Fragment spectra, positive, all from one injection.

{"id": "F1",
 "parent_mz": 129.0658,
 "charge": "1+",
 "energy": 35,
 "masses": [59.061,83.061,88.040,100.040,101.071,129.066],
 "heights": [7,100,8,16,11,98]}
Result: C5H9N2O2+; most likely C5H8N2O2 as [M+H]+. No structure assigned. Likely class: Carboxylic acids and derivatives. (p = 0.85). tR 640 s.
Candidates for C5H8N2O2 [M+H]+, with the chance of each: 1,2,5,6-tetrahydropyrimidine-6-carboxylic acid, O=C(O)C1CC=NCN1 (10%) | 1,2,3,6-tetrahydropyrazine-2-carboxylic acid, O=C(O)C1CN=CCN1 (8%) | not listed (82%)
Assigned peaks: 59.061: C2H7N2+ (C3H2O2 lost) | 83.061: C4H7N2+ (CH2O2 lost) | 88.040: C3H6NO2+ (C2H3N lost) | 100.040: C4H6NO2+ (CH3N lost) | 101.071: C4H9N2O+ (CO lost) | 129.066: precursor

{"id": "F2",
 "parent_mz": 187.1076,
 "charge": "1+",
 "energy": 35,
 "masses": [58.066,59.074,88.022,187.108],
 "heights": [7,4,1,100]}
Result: C8H15N2O3+; most likely C8H15N2O3 as [M]+. No structure assigned. (p = 0.75). tR 642 s.
Candidates for C8H15N2O3 [M]+, with the chance of each: C[N+](C)(C)N1C(=O)CCC1C(=O)O (in silico) (16%) | not listed (84%)
Assigned peaks: 58.066: C3H8N+ (C5H7NO3 lost) | 187.108: precursor

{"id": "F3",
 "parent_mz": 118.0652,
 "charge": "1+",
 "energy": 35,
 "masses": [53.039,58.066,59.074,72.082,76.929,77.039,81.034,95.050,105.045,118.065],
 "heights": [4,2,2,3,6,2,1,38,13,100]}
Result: Best ion formula, uncertain: C8H8N+. tR 645 s.

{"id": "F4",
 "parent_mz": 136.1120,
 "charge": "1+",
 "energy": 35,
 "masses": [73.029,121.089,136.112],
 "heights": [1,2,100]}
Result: Composition C9H14N+; not identified further. This scan alone may not settle the call. (p = 0.98). tR 647 s.
Assigned peaks: 121.089: C8H11N+• | 136.112: precursor

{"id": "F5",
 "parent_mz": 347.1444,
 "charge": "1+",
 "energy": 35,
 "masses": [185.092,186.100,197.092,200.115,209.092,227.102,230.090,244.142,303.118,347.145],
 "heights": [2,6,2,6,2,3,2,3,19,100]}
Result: Likely Porphyra-334, COC1=C(NC(C(=O)O)C(C)O)CC(O)(CO)CC1=NCC(=O)O (C14H22N2O8, [M+H]+). Likely class: Carboxylic acids and derivatives. (p = 0.79). tR 647 s.
Candidates for C14H22N2O8 [M+H]+, with the chance of each: Porphyra-334, COC1=C(NC(C(=O)O)C(C)O)CC(O)(CO)CC1=NCC(=O)O (79%) | not listed (21%)
Assigned peaks: 185.092: C8H13N2O3+ (C6H10O5 lost) | 197.092: C9H13N2O3+ (C5H10O5 lost) | 209.092: C10H13N2O3+ (C4H10O5 lost) | 230.090: C9H14N2O5+• | 347.145: precursor

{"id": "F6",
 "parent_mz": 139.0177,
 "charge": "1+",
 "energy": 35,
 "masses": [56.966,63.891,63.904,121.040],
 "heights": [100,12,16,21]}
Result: Likely inorganic or metal-containing ion. (p = 0.65). tR 649 s.

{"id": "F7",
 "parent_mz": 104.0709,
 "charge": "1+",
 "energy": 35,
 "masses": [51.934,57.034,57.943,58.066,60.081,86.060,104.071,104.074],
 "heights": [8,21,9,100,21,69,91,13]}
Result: [M+H]+ of C4H9NO2; a weak lead is 3-aminoisobutanoic acid, CC(CN)C(=O)O or something close to it. (p = 0.57). tR 651 s.
Candidates for C4H9NO2 [M+H]+, with the chance of each: 3-aminoisobutanoic acid, CC(CN)C(=O)O (34%) | not listed (66%)
Assigned peaks: 57.034: C3H5O+ (CH5NO lost) | 58.066: C3H8N+ (CH2O2 lost) | 60.081: C3H10N+ (CO2 lost) | 86.060: C4H8NO+ (H2O lost) | 104.071: precursor

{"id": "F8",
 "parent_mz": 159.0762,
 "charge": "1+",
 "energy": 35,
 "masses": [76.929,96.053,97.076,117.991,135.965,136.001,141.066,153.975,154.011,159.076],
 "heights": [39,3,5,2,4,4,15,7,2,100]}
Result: Best ion formula, uncertain: C6H11N2O3+. tR 655 s.

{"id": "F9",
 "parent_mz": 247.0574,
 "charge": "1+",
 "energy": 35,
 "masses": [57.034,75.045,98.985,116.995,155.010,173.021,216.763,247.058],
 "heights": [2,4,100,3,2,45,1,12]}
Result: Likely glycero-3-phospho-(1'-glycerol), O=P(O)(OCC(O)CO)OCC(O)CO (C6H15O8P, [M+H]+). (p = 0.72). tR 656 s.
Candidates for C6H15O8P [M+H]+, with the chance of each: glycero-3-phospho-(1'-glycerol), O=P(O)(OCC(O)CO)OCC(O)CO (72%) | O=P(O)(OCC(O)CO)OC(CO)CO (4%) | not listed (24%)
Assigned peaks: 98.985: H4O4P+ (C6H12O4 lost) | 173.021: C3H10O6P+ (C3H6O2 lost) | 247.058: precursor

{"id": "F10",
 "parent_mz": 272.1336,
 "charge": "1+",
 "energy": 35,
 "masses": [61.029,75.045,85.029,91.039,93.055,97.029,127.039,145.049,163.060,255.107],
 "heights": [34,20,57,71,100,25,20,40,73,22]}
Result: [M+NH4]+ of C9H18O8; a weak lead is 2-(alpha-galactosyl)glycerol, OCC(CO)OC1OC(CO)C(O)C(O)C1O or something close to it. Likely class: Glycerolipids. (p = 0.62). tR 656 s.
Candidates for C9H18O8 [M+NH4]+, with the chance of each: 2-(alpha-galactosyl)glycerol, OCC(CO)OC1OC(CO)C(O)C(O)C1O (62%) | OCC(O)COC1OC(CO)C(O)C(O)C1O (19%) | not listed (19%)
Assigned peaks: 61.029: C2H5O2+ | 75.045: C3H7O2+ (C6H15NO6 lost) | 85.029: C4H5O2+ (C5H17NO6 lost) | 91.039: C3H7O3+ (C6H15NO5 lost) | 93.055: C3H9O3+ (C6H13NO5 lost) | 97.029: C5H5O2+ (C4H17NO6 lost) | 127.039: C6H7O3+ (C3H15NO5 lost) | 145.049: C6H9O4+ (C3H13NO4 lost) | 163.060: C6H11O5+ (C3H11NO3 lost) | 255.107: C9H19O8+ (NH3 lost)

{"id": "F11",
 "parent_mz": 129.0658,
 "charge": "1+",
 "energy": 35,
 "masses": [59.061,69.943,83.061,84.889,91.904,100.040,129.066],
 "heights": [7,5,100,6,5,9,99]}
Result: C5H9N2O2+; most likely C5H8N2O2 as [M+H]+. No structure assigned. Likely class: Carboxylic acids and derivatives. (p = 0.83). tR 657 s.
Candidates for C5H8N2O2 [M+H]+, with the chance of each: 1,2,5,6-tetrahydropyrimidine-6-carboxylic acid, O=C(O)C1CC=NCN1 (10%) | 1,2,3,6-tetrahydropyrazine-2-carboxylic acid, O=C(O)C1CN=CCN1 (8%) | not listed (82%)
Assigned peaks: 59.061: C2H7N2+ (C3H2O2 lost) | 83.061: C4H7N2+ (CH2O2 lost) | 100.040: C4H6NO2+ (CH3N lost) | 129.066: precursor

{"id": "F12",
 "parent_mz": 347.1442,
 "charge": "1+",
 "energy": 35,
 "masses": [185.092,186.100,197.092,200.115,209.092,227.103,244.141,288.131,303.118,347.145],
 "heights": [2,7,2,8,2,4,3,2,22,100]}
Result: Likely Porphyra-334, COC1=C(NC(C(=O)O)C(C)O)CC(O)(CO)CC1=NCC(=O)O (C14H22N2O8, [M+H]+). Likely class: Carboxylic acids and derivatives. (p = 0.79). tR 659 s.
Candidates for C14H22N2O8 [M+H]+, with the chance of each: Porphyra-334, COC1=C(NC(C(=O)O)C(C)O)CC(O)(CO)CC1=NCC(=O)O (79%) | not listed (21%)
Assigned peaks: 185.092: C8H13N2O3+ (C6H10O5 lost) | 197.092: C9H13N2O3+ (C5H10O5 lost) | 209.092: C10H13N2O3+ (C4H10O5 lost) | 227.103: C10H15N2O4+ (C4H8O4 lost) | 347.145: precursor

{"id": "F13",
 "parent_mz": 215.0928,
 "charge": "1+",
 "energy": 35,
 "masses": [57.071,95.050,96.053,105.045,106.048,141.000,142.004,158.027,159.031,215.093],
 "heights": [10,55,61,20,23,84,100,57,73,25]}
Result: Losses from the precursor: C4H8 to 159.031. Fragments with one fitting formula: 105.045 C6H5N2+, 95.050 C6H7O+. tR 662 s.

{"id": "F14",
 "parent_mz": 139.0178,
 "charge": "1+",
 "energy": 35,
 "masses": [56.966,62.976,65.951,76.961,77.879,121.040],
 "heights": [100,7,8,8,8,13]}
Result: Likely inorganic or metal-containing ion. (p = 0.65). tR 662 s.

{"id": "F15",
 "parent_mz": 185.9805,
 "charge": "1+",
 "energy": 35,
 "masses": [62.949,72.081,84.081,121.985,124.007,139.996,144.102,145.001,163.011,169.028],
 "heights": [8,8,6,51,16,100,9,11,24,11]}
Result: Unassigned. The spectrum may be mixed. tR 664 s.

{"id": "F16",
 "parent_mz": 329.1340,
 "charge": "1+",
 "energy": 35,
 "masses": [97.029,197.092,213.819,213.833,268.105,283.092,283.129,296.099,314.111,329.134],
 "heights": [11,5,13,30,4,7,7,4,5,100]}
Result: Composition C14H21N2O7+; not identified further. This scan alone may not settle the call. tR 666 s.

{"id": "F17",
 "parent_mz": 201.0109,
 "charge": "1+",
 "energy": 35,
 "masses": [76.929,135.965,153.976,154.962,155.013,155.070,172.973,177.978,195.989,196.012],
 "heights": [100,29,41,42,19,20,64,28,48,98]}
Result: Likely inorganic or metal-containing ion. (p = 0.80) The spectrum may be mixed. tR 667 s.

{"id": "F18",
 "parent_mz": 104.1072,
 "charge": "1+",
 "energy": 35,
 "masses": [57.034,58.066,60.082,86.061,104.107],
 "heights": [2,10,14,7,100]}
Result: Best ion formula, uncertain: C5H14NO+. Likely class: Organonitrogen compounds. (p = 0.73) The spectrum may be mixed. tR 668 s.
Assigned peaks: 57.034: C3H5O+ (C2H9N lost) | 58.066: C3H8N+ (C2H6O lost) | 60.082: C3H10N+ (C2H4O lost) | 104.107: precursor

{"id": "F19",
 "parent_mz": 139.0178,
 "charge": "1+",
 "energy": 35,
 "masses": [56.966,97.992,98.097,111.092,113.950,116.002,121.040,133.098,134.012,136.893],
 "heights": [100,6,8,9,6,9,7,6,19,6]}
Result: Reads as calcium adduct ion (CaC4H7N2O+). (p = 0.59). tR 673 s.

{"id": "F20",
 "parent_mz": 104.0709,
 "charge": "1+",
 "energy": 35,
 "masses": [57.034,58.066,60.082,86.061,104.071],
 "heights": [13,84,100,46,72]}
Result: Likely 3-aminoisobutanoic acid, CC(CN)C(=O)O (C4H9NO2, [M+H]+). Likely class: Carboxylic acids and derivatives. (p = 0.72) The spectrum may be mixed. tR 676 s.
Candidates for C4H9NO2 [M+H]+, with the chance of each: 3-aminoisobutanoic acid, CC(CN)C(=O)O (72%) | not listed (28%)
Assigned peaks: 57.034: C3H5O+ (CH5NO lost) | 58.066: C3H8N+ (CH2O2 lost) | 60.082: C3H10N+ (CO2 lost) | 86.061: C4H8NO+ (H2O lost) | 104.071: precursor

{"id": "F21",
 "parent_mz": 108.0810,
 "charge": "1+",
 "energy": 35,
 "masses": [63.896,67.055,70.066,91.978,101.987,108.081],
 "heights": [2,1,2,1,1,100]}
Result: Best ion formula, uncertain: C7H10N+. This scan alone may not settle the call. tR 676 s.

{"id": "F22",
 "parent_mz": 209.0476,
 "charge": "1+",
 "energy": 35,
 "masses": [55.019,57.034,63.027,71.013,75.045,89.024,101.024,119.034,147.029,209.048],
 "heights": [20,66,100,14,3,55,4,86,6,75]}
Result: Best ion formula, uncertain: C7H13O5S+. (p = 0.85). tR 677 s.
Candidates for C7H13O5S [M]+, with the chance of each: C[S+](C)CC(C(=O)O)C(O)C(=O)O (in silico) (9%) | C[S+](C)CC(O)C(O)C(=O)C(=O)O (in silico) (7%) | not listed (84%)
Assigned peaks: 55.019: C3H3O+ (C4H10O4S lost) | 57.034: C3H5O+ (C4H8O4S lost) | 63.027: C2H7S+ (C5H6O5 lost) | 71.013: C3H3O2+ (C4H10O3S lost) | 89.024: C3H5O3+ (C4H8O2S lost) | 119.034: C4H7O4+ (C3H6OS lost) | 147.029: C5H7O5+ (C2H6S lost) | 209.048: precursor

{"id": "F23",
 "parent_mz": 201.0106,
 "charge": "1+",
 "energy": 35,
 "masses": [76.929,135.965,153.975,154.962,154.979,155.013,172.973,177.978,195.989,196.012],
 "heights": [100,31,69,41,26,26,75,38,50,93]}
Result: Likely inorganic or metal-containing ion. (p = 0.80). tR 679 s.

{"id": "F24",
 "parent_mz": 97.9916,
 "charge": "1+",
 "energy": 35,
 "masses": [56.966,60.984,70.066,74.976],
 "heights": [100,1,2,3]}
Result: Likely inorganic or metal-containing ion. (p = 0.80). tR 680 s.

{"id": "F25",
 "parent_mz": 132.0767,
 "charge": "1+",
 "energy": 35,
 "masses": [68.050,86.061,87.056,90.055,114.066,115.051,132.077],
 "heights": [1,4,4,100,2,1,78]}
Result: Likely Creatine, CN(CC(=O)O)C(=N)N (C4H9N3O2, [M+H]+). Likely class: Carboxylic acids and derivatives. (p = 0.87). tR 681 s.
Candidates for C4H9N3O2 [M+H]+, with the chance of each: Creatine, CN(CC(=O)O)C(=N)N (87%) | not listed (13%)
Assigned peaks: 90.055: C3H8NO2+ (CH2N2 lost) | 132.077: precursor

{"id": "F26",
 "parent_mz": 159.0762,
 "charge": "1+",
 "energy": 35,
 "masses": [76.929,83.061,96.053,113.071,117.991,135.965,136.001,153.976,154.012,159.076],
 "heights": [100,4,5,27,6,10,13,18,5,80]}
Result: Composition C6H11N2O3+; not identified further. This scan alone may not settle the call. Some main peaks are unassigned, so the spectrum may be mixed. The spectrum may be mixed. tR 681 s.

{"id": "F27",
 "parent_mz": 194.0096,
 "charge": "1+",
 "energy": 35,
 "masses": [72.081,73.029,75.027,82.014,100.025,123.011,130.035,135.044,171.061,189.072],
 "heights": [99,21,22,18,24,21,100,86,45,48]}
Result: Best ion formula, uncertain: C3H9NNaO5S+. This ion alone may not settle the call. tR 683 s.

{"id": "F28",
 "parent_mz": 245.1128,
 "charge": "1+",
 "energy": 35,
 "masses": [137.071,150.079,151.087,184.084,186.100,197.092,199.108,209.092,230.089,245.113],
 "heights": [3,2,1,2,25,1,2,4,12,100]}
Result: Likely Palythine, COC1=C(NCC(=O)O)CC(O)(CO)CC1=N (C10H16N2O5, [M+H]+). (p = 0.79). tR 686 s.
Candidates for C10H16N2O5 [M+H]+, with the chance of each: Palythine, COC1=C(NCC(=O)O)CC(O)(CO)CC1=N (79%) | not listed (21%)
Assigned peaks: 137.071: C7H9N2O+ (C3H8O4 lost) | 151.087: C8H11N2O+ (C2H6O4 lost) | 197.092: C9H13N2O3+ (CH4O2 lost) | 199.108: C9H15N2O3+ (CH2O2 lost) | 209.092: C10H13N2O3+ (2 H2O lost) | 230.089: C9H14N2O5+• | 245.113: precursor

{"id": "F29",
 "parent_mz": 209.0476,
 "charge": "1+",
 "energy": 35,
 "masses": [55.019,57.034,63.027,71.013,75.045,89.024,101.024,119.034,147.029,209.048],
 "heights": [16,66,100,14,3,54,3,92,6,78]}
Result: Best ion formula, uncertain: C7H13O5S+. (p = 0.85). tR 688 s.
Candidates for C7H13O5S [M]+, with the chance of each: C[S+](C)CC(C(=O)O)C(O)C(=O)O (in silico) (9%) | C[S+](C)CC(O)C(O)C(=O)C(=O)O (in silico) (7%) | not listed (84%)
Assigned peaks: 55.019: C3H3O+ (C4H10O4S lost) | 57.034: C3H5O+ (C4H8O4S lost) | 63.027: C2H7S+ (C5H6O5 lost) | 71.013: C3H3O2+ (C4H10O3S lost) | 89.024: C3H5O3+ (C4H8O2S lost) | 119.034: C4H7O4+ (C3H6OS lost) | 147.029: C5H7O5+ (C2H6S lost) | 209.048: precursor

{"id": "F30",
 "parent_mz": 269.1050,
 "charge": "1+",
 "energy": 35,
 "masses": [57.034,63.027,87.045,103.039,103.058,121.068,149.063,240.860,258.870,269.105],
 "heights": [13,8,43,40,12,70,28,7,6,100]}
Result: Candidate ion formulas, none certain: C10H21O6S+ (64% of fragment height). Top candidate: [M+H]+ of C10H20O6S. Under C10H21O6S+: fragment formulas: 149.063 C6H13O2S+, 121.068 C5H13OS+, 103.058 C5H11S+, 103.039 C4H7O3+, 87.045 C4H7O2+, 63.027 C2H7S+, 57.034 C3H5O+. tR 689 s.

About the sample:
Acquired on: Q Exactive
Sample metadata: treatment: 13C7,15N-labelled homarine; setting: Puget Sound seawater, 8 m depth, summer; dose: 90 nM; material: marine particulate matter on filter; time: 96 hours; method: HILIC positive mode DDA; latitude and longitude as deposited: 48.15 N, 123.01 W
Study: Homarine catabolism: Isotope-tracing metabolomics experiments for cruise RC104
